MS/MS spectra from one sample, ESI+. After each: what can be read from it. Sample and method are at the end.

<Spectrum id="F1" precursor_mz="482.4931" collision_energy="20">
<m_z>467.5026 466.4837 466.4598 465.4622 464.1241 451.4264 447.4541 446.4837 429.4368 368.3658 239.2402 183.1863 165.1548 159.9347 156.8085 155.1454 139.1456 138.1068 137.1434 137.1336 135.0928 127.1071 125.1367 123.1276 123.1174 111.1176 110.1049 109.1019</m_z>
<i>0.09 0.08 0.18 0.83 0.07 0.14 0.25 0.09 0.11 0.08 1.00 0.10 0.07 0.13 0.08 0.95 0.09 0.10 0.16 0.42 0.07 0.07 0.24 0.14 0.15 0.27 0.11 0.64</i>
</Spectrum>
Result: Ion formula C31H64NO2+; adduct and structure open. A better scan would help confirm this. Much of the strong signal is not assigned to this ion. RT = 295 s

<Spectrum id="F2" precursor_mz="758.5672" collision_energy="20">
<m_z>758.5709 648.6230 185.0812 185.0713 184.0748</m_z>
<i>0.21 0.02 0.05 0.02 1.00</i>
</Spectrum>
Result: Probably PC 34:2, C42H80NO8P, as [M+H]+. Estimated probability 0.81. RT = 294 s.
Assigned peaks: 184.0748 C12H10NO+; 185.0812 C9H13O4+; 758.5709 C42H81NO8P+ (precursor)

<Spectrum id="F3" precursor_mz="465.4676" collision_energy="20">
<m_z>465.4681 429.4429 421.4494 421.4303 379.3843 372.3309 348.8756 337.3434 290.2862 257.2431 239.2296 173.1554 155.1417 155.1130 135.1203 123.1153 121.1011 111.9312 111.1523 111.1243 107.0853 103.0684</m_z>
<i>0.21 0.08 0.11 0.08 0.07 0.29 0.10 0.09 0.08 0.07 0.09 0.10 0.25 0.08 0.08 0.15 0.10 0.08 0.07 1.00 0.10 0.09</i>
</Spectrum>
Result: Tentative composition C31H61O2+. A better scan would help confirm this. Much of the strong signal is not assigned to this ion. RT = 296 s

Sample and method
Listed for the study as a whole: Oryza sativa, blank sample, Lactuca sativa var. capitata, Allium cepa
Instrument: Waters Xevo G2 Q-Tof
Sample: growth med: soil (promix and vermiculite); tissue: leaf, stem; organism: Allium ampeloprasum
Title: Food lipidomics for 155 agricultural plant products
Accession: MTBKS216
